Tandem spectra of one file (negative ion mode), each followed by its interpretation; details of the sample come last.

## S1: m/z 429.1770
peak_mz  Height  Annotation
59.013  10000  C2H3O2-
71.013  3188  C3H3O2-
89.023  3662  C3H5O3-
101.024  1666  C4H5O3-
113.023  1567  C5H5O3-
119.034  2351  C4H7O4-
161.134  1290
205.123  4507  C13H17O2-
249.113  4268
429.176  3271  C20H29O10- precursor
-> Tentative composition C20H29O10-. This scan alone may not settle the call. Confidence 0.80. The spectrum may be mixed. RT 341 s. Energy setting: 40.
Ranked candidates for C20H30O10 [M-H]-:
- CC(C=CC(=O)O)=CC=CCC(OC1OC(CO)C(O)C(O)C1O)C(C)CC(=O)O 11%
- not listed 89%

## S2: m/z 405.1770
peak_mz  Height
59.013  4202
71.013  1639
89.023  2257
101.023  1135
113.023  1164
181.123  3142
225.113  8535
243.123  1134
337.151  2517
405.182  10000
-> Neutral losses: C6H12O6 to 225.113. The spectrum may be mixed. RT 339 s. Energy setting: 40.

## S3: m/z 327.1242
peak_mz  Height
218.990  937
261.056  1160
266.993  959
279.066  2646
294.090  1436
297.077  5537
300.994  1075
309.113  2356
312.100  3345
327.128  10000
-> Unassigned. The spectrum may be mixed. RT 339 s. Energy setting: 40.

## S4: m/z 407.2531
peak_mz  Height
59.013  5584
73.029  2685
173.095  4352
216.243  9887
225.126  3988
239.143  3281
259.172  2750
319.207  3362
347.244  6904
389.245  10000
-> No annotation. The spectrum may be mixed. RT 341 s. Energy setting: 40.

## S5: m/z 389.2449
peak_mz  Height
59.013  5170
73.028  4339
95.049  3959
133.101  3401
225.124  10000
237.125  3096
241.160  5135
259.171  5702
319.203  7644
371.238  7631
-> Unassigned. The spectrum may be mixed. RT 339 s. Energy setting: 40.

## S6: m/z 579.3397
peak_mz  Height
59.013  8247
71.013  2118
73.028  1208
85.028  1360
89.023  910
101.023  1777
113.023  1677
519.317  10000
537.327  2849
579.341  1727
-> Candidate ion formulas, none certain: C29H47N4O8-, score 0.15. RT 340 s. Energy setting: 40.

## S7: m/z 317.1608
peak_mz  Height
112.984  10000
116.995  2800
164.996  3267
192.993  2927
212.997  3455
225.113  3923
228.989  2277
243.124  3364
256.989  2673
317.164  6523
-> Unassigned. The spectrum may be mixed. RT 340 s. Energy setting: 40.

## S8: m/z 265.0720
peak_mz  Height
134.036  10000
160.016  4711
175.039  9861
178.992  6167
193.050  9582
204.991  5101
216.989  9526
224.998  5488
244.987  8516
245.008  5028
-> The ion is C13H13O6-. The spectrum may be mixed. RT 340 s. Energy setting: 40.

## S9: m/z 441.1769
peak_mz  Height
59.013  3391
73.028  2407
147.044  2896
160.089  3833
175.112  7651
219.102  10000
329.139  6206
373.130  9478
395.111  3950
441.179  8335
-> No confident match or formula. The spectrum may be mixed. RT 339 s. Energy setting: 40.

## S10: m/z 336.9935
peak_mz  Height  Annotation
59.013  10000  C2H3O2-
71.013  4395  C3H3O2-
89.023  6700  C3H5O3-
101.023  2936  C4H5O3-
119.034  2862
166.991  3531
204.989  3513  C3H3F5NaO3-
232.984  5869
307.061  2902
336.989  3650  C8H5F7NaO5- precursor
-> Tentative composition C8H5F7NaO5-. Another ion of the same compound would help confirm this. Confidence 0.70. The spectrum may be mixed. RT 341 s. Energy setting: 40.

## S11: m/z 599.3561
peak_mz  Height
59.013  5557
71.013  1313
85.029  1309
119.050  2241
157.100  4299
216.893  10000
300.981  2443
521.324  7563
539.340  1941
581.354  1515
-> No confident match or formula. RT 340 s. Energy setting: 40.

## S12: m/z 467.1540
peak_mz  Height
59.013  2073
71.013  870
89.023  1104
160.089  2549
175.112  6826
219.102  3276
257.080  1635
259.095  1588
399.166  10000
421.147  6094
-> No confident match or formula. RT 340 s. Energy setting: 40.

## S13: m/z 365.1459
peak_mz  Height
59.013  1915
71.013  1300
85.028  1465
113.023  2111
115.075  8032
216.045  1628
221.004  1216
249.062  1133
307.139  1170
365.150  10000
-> No confident match or formula. The spectrum may be mixed. RT 339 s. Energy setting: 40.

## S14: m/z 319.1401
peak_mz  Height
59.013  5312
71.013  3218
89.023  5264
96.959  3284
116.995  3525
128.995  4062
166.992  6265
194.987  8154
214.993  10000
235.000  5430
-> The ion is C14H23O8-. Much of the strong signal is not assigned to this ion. The spectrum may be mixed. RT 339 s. Energy setting: 40.

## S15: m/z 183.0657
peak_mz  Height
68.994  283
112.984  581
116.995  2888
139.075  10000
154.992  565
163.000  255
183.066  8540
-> Candidate ion formulas, none certain: C9H11O4-, score 0.71. If right, neutral C9H12O4, [M-H]-. Neutral losses: CO2 to 139.075. RT 340 s. Energy setting: 40.

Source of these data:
Species: Triticum aestivum
Acquired on: Thermo Q Exactive HF-X Orbitrap
Sample metadata: strain: Zhoumai 22; material: grain; extract: 80% methanol; method: negative polarity, C18; chromatography: Reversed phase; Thermo Hypersil GOLD C18 (100 x 2.1mm, 1.9um); sample source: wheat grains
Project: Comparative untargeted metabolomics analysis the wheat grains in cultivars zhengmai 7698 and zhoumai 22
